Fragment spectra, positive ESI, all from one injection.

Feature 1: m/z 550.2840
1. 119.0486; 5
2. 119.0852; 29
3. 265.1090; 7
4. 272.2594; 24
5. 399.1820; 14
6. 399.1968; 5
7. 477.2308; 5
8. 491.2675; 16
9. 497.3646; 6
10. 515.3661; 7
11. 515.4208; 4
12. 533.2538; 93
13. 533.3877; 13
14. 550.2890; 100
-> Low-mass fragments fit 119.0852 C9H11+. Formula candidates: C29H44NO7S+ 0.17. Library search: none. Observed at 1.2 min.

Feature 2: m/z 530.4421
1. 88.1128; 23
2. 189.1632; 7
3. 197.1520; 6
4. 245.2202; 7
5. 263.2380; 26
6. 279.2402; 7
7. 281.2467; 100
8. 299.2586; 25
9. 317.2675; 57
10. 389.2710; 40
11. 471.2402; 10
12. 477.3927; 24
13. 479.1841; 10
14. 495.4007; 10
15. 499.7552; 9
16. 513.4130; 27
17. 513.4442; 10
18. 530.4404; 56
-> Tentative composition C30H60NO6+. Estimated probability 0.77. Observed at 1.3 min.
Peak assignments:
- 530.4404: C30H60NO6+ (precursor)
- 513.4130: C30H57O6+
- 477.3927: C30H53O4+
- 317.2675: C18H37O4+
- 299.2586: C18H35O3+
- 281.2467: C18H33O2+
- 263.2380: C18H31O+
- 189.1632: C14H21+

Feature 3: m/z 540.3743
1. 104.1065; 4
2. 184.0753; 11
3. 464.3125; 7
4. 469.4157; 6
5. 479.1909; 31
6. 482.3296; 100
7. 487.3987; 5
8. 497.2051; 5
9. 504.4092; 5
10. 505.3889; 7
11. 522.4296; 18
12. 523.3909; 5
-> Tentative composition C27H50N5O6+. The call may need more than this one scan. Observed at 1.3 min.

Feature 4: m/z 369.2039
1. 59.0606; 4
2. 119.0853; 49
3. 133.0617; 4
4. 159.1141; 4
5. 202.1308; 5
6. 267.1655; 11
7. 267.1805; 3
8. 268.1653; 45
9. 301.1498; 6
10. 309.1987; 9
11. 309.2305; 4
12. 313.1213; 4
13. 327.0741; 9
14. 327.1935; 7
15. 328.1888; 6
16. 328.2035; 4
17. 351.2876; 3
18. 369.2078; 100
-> Neutral losses: C2H2O to 327.1935. Low-mass fragments fit 119.0853 C9H11+, 59.0606 C2H7N2+. No confident formula. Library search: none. Observed at 1.4 min.

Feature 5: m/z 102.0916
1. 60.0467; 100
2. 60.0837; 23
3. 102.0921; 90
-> Tentative composition C5H12NO+. Observed at 1.5 min.

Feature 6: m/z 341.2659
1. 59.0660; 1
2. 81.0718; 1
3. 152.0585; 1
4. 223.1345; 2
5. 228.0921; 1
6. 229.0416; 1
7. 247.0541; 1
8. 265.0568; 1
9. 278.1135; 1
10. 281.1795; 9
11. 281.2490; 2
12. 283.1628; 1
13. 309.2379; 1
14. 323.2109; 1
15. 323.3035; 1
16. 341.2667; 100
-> Tentative composition C18H38NaO4+. This ion alone may not settle the call. Observed at 1.8 min.

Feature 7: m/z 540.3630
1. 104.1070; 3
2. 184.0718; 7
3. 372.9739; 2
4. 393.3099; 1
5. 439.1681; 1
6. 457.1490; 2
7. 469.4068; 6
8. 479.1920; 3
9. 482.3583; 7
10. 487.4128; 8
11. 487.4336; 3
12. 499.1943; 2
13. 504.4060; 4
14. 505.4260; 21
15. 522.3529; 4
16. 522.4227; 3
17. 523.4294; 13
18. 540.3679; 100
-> Neutral losses: H2O to 522.3529. Low-mass fragments fit 104.1070 C5H14NO+. Commonly read as 104.1070 (choline), though other structures fit. No confident formula. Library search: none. Observed at 1.8 min.

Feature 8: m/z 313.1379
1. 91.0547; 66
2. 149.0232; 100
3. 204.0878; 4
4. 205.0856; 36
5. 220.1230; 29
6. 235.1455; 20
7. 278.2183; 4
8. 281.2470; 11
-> Low-mass fragments fit 91.0547 C7H7+. Commonly read as 91.0547 (benzyl or tropylium), though other structures fit. Formula candidates: C14H21N2O6+ 0.09. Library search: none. Observed at 1.9 min.

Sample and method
Organism: Homo sapiens
Study design: Plasma from bariatric weight loss clinic patients with different glycemic status (normoglycemic, pre-diabetic, diabetic) and with or without neuropathy was profiled by untargeted metabolomics. The design allows comparing glycemic groups and neuropathy status.
Neuropathy: absent
Material: plasma
Clinical group: diabetic
Method: reversed-phase LC-MS positive mode QTOF
Data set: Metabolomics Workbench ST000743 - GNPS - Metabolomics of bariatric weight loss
